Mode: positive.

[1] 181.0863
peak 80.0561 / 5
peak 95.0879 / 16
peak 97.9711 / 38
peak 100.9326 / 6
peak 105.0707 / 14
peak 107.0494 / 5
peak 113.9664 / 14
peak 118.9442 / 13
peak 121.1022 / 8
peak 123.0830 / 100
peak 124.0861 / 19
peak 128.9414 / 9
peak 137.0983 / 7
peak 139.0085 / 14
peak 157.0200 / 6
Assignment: Tentative composition C10H13O3+. The call may need more than this one scan. Much of the strong signal is not assigned to this ion. Retention time: 841 s.

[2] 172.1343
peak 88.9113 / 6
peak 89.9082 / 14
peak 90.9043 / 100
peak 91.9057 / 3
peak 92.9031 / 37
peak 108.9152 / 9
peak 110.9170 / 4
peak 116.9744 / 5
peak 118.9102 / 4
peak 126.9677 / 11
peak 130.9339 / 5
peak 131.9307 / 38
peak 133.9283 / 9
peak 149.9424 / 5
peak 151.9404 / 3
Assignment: Tentative composition C9H18NO2+. Much of the strong signal is not assigned to this ion. Retention time: 793 s.

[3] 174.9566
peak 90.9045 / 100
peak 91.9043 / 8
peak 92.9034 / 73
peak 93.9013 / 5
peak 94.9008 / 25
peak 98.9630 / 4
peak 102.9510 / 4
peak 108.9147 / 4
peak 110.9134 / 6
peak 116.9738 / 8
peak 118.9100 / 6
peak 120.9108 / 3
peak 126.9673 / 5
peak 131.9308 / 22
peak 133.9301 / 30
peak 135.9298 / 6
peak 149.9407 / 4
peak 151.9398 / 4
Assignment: Reads as inorganic or metal-containing ion. Retention time: 794 s.

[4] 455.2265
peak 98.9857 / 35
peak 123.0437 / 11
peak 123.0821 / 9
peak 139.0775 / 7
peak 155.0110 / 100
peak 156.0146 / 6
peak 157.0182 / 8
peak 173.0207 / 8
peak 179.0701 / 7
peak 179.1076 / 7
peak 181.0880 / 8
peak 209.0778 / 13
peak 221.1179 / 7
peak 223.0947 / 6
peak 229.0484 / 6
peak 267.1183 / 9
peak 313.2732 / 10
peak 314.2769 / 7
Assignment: Fragments with one fitting formula: 139.0775 C8H11O2+. No confident formula. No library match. Retention time: 412 s.

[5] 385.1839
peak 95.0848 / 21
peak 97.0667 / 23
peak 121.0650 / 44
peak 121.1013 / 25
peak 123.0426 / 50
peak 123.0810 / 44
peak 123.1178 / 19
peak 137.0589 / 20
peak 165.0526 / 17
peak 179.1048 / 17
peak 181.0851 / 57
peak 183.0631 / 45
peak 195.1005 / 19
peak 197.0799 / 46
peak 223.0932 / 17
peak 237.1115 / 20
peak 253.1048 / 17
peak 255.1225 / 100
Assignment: Fragments with one fitting formula: 123.1178 C9H15+, 97.0667 C6H9O+. No confident formula. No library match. Retention time: 557 s.

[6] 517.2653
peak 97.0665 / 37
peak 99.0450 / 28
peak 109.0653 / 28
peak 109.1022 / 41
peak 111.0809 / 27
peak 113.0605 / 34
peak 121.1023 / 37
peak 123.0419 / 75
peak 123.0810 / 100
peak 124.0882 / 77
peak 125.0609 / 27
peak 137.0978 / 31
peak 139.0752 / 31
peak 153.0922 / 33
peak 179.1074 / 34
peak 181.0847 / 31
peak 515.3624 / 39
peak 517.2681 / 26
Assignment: Fragments with one fitting formula: 109.1022 C8H13+, 97.0665 C6H9O+. No confident formula. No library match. Retention time: 660 s.

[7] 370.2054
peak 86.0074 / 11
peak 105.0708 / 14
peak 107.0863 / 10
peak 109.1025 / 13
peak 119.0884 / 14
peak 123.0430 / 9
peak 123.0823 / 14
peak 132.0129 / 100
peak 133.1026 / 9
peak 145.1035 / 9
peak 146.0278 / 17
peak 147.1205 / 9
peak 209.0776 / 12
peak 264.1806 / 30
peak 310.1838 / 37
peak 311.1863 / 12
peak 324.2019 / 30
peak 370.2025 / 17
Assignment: Ion C19H32NO4S+, likely [M+H]+ of C19H31NO4S; structure open. Likely class: Carboxylic acids and derivatives. Retention time: 344 s.
Fragment ions: 86.0074: C3H4NS+ | 105.0708: C8H9+ | 107.0863: C8H11+ | 109.1025: C8H13+ | 132.0129: C4H6NO2S+ | 133.1026: C10H13+ | 145.1035: C11H13+ | 146.0278: C5H8NO2S+ | 147.1205: C8H19S+ | 264.1806: C16H26NS+ | 324.2019: C18H30NO2S+

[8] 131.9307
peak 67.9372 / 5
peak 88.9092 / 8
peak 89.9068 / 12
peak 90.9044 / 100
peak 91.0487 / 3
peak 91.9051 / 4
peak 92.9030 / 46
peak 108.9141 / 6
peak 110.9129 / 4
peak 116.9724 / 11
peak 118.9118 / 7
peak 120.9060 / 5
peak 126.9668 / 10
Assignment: Reads as inorganic or metal-containing ion. Retention time: 793 s.

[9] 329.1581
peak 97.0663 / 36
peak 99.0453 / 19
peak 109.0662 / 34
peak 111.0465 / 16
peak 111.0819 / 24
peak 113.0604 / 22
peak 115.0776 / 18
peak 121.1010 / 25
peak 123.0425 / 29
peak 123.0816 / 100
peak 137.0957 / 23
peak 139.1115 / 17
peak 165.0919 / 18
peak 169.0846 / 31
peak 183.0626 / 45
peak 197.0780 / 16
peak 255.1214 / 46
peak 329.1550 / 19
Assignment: Tentative composition C14H26NaO7+. The call may need more than this one scan. Retention time: 682 s.
Fragment ions: 97.0663: C6H9O+ | 99.0453: C5H7O2+ | 109.0662: C7H9O+ | 111.0819: C7H11O+ | 113.0604: C6H9O2+ | 139.1115: C7H16NaO+ | 165.0919: C10H13O2+ | 169.0846: C7H14NaO3+ | 255.1214: C11H20NaO5+

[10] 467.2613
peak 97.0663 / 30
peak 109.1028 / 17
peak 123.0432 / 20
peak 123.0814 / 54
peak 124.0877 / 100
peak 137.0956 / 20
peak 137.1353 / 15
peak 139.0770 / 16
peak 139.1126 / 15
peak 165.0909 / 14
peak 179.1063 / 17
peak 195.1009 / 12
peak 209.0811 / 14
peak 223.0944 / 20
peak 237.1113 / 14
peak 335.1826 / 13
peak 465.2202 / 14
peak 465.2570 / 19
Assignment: Fragments with one fitting formula: 124.0877 C6H10N3+, 109.1028 C8H13+, 97.0663 C6H9O+. Formula candidates: C21H35N6O6+, score 0.32. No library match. Retention time: 714 s.

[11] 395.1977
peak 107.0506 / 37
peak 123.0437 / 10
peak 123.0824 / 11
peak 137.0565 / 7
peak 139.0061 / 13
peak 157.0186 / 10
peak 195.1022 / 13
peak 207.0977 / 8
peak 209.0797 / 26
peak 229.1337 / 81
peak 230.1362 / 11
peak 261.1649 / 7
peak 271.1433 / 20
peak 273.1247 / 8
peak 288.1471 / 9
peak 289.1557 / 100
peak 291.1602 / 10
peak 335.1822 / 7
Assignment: Ion C23H27N2O4+, likely [M+H]+ of C23H26N2O4; structure open. This scan alone may not settle the call. Retention time: 330 s.
Fragment ions: 107.0506: C7H7O+ | 261.1649: C20H21+ | 273.1247: C15H17N2O3+ | 289.1557: C16H21N2O3+

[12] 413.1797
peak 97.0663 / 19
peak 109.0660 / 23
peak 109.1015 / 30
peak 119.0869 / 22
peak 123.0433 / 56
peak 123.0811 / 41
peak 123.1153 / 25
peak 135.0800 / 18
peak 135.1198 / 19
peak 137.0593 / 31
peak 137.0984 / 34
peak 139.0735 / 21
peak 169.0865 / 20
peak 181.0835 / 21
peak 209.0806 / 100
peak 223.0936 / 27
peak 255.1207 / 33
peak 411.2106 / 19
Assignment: Fragments with one fitting formula: 119.0869 C9H11+, 109.1015 C8H13+, 109.0660 C7H9O+, 97.0663 C6H9O+. No confident formula. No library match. Retention time: 605 s.

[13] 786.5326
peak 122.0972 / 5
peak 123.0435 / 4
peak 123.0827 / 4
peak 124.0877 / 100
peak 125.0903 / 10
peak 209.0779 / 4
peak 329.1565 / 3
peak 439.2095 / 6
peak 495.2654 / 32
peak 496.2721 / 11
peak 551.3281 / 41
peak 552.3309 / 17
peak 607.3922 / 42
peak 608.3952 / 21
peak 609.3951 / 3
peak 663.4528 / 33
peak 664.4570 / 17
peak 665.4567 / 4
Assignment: Fragments with one fitting formula: 124.0877 C6H10N3+, 122.0972 C8H12N+. No confident formula. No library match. Retention time: 692 s.

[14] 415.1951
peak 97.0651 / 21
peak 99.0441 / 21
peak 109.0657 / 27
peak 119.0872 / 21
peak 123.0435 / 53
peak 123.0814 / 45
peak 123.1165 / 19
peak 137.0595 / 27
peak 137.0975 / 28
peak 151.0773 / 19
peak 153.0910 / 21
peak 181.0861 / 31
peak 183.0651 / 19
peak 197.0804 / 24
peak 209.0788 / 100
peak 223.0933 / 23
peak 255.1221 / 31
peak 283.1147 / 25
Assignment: Fragments with one fitting formula: 119.0872 C9H11+. No confident formula. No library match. Retention time: 586 s.

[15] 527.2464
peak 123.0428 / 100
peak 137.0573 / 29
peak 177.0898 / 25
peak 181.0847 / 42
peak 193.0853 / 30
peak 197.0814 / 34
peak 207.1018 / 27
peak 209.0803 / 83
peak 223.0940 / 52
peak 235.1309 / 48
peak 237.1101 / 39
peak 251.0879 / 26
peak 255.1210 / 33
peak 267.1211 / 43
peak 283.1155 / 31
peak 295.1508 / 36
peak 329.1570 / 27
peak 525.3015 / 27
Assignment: Tentative composition C24H40NaO11+. The call may need more than this one scan. Retention time: 761 s.
Fragment ions: 177.0898: C9H14NaO2+ | 181.0847: C8H14NaO3+ | 193.0853: C9H14NaO3+ | 207.1018: C10H16NaO3+ | 251.0879: C20H11+ | 255.1210: C11H20NaO5+ | 267.1211: C12H20NaO5+ | 283.1155: C21H15O+

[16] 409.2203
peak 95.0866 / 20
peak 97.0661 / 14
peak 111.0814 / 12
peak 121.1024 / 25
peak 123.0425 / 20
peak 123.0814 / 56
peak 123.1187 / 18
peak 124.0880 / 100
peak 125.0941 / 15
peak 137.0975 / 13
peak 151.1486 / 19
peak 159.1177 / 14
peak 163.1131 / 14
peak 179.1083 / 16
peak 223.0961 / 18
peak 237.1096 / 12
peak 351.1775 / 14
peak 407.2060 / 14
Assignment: Fragments with one fitting formula: 159.1177 C12H15+, 123.1187 C9H15+, 97.0661 C6H9O+, 95.0866 C7H11+. Formula candidates: C20H34NaO7+, score 0.10. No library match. Retention time: 685 s.

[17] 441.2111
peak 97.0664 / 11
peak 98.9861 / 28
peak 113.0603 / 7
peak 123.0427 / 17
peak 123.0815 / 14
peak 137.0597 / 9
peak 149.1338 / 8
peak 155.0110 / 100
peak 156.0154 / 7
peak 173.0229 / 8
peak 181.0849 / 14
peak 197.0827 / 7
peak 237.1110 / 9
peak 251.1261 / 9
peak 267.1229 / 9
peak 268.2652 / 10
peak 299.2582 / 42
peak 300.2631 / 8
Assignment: Fragments with one fitting formula: 149.1338 C11H17+, 97.0664 C6H9O+. No confident formula. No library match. Retention time: 399 s.

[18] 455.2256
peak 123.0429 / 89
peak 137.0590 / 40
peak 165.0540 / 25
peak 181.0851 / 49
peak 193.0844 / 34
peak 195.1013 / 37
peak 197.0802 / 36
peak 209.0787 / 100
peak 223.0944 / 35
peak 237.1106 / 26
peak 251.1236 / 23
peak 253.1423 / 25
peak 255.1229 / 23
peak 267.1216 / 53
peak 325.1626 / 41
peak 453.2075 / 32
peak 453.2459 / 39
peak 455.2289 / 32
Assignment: Tentative composition C21H36NaO9+. This scan alone may not settle the call. Retention time: 789 s.
Fragment ions: 165.0540: C7H10NaO3+ | 181.0851: C8H14NaO3+ | 193.0844: C9H14NaO3+ | 253.1423: C12H22NaO4+ | 255.1229: C11H20NaO5+ | 267.1216: C12H20NaO5+ | 455.2289: C21H36NaO9+ precursor

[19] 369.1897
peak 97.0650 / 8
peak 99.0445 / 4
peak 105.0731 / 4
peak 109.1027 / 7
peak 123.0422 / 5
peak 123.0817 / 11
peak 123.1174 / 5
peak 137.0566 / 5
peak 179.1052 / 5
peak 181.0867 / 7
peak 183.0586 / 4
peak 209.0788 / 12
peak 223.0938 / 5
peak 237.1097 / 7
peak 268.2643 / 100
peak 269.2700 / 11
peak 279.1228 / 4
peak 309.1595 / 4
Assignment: Tentative composition C19H29O7+. The call may need more than this one scan. Much of the strong signal is not assigned to this ion. Retention time: 381 s.

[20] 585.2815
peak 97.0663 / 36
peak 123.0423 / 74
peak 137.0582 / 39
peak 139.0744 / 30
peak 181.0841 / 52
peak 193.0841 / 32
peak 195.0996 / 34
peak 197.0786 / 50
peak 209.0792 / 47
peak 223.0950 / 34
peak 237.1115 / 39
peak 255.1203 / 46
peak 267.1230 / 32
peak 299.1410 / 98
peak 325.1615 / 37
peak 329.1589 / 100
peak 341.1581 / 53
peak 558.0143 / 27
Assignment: Fragments with one fitting formula: 97.0663 C6H9O+. No confident formula. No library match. Retention time: 561 s.

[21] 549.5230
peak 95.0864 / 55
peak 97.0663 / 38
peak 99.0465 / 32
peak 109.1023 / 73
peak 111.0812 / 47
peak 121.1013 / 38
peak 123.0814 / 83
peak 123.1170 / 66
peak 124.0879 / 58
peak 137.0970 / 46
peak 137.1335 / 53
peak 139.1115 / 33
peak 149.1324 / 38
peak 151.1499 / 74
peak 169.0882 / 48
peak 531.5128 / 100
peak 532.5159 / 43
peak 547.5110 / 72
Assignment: Neutral losses: H2O to 531.5128. Fragments with one fitting formula: 169.0882 C9H13O3+, 151.1499 C11H19+, 137.1335 C10H17+, 109.1023 C8H13+, 97.0663 C6H9O+, 95.0864 C7H11+. No confident formula. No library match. Retention time: 655 s.

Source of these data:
Species named by the depositors: Homo sapiens
Instrument: maXis
Preparation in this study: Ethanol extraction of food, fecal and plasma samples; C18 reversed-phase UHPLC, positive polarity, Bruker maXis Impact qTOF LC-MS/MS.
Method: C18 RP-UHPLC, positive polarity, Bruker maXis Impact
Extract: ethanol
Title: CIAO C18-LC-MS/MS Positive Polarity
